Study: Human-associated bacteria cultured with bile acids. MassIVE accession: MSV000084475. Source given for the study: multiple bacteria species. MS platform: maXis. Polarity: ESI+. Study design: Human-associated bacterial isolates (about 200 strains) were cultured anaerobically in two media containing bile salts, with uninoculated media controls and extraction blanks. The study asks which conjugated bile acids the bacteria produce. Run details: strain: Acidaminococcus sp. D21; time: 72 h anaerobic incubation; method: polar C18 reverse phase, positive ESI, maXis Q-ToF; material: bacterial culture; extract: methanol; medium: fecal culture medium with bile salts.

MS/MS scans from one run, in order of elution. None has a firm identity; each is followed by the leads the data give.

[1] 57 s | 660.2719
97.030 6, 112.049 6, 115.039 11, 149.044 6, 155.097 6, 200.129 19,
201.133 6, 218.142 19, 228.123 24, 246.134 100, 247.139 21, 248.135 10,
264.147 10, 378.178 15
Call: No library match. No confident formula. Fragments with one fitting formula: 115.039 C5H7O3+, 112.049 C4H6N3O+.

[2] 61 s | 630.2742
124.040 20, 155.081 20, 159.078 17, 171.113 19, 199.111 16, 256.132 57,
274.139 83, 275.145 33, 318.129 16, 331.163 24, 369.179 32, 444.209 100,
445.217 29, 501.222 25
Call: Likely formula C25H39N7O12 ([M+H]+, ion C25H40N7O12+). A better scan would help confirm this.
Chance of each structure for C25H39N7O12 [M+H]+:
- CC(O)C(NC(=O)C1CCCN1C(=O)CNC(=O)C1CC(O)CN1C(=O)C(CCC(=O)O)NC(=O)CN)C(=O)NCC(=O)O (in silico): 0.12
- something else: 0.88
Peak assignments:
- 124.040 C6H6NO2+
- 155.081 C7H11N2O2+
- 159.078 C9H9N3+•
- 171.113 C8H15N2O2+
- 199.111 C14H15O+
- 274.139 C11H20N3O5+

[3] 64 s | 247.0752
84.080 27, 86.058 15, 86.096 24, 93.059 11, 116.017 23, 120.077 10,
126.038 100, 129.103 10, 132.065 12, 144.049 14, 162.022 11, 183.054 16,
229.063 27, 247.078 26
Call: Tentative composition C9H15N2O4S+. A better scan would help confirm this.
Peak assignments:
- 84.080 C5H10N+
- 86.096 C5H12N+
- 116.017 C4H6NOS+
- 126.038 C6H8NS+
- 129.103 C6H13N2O+
- 132.065 C5H10NO3+
- 162.022 C5H8NO3S+
- 229.063 C9H13N2O3S+

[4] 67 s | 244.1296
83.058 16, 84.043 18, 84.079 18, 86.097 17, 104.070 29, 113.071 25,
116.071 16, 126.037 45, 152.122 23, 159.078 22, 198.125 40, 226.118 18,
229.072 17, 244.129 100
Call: Tentative composition C10H18N3O4+. A better scan would help confirm this.

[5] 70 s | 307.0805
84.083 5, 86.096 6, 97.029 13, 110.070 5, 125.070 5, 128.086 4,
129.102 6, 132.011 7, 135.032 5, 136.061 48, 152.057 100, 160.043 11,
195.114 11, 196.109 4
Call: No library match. No confident formula. Fragments with one fitting formula: 97.029 C5H5O2+, 86.096 C5H12N+.

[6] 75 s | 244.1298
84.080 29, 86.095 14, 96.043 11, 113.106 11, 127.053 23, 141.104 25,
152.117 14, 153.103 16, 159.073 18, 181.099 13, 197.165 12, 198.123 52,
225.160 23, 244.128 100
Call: Ion formula C10H18N3O4+; adduct and structure open. A better scan would help confirm this.

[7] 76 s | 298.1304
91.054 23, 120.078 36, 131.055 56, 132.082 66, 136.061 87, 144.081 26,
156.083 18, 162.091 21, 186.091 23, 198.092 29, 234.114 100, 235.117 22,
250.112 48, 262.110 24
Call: Ion formula C14H20NO6+; adduct and structure open. A better scan would help confirm this.

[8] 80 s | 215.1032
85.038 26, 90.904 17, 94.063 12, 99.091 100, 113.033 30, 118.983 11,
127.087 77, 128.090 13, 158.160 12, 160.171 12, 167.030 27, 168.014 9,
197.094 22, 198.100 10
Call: Likely formula C9H14N2O4 ([M+H]+, ion C9H15N2O4+).
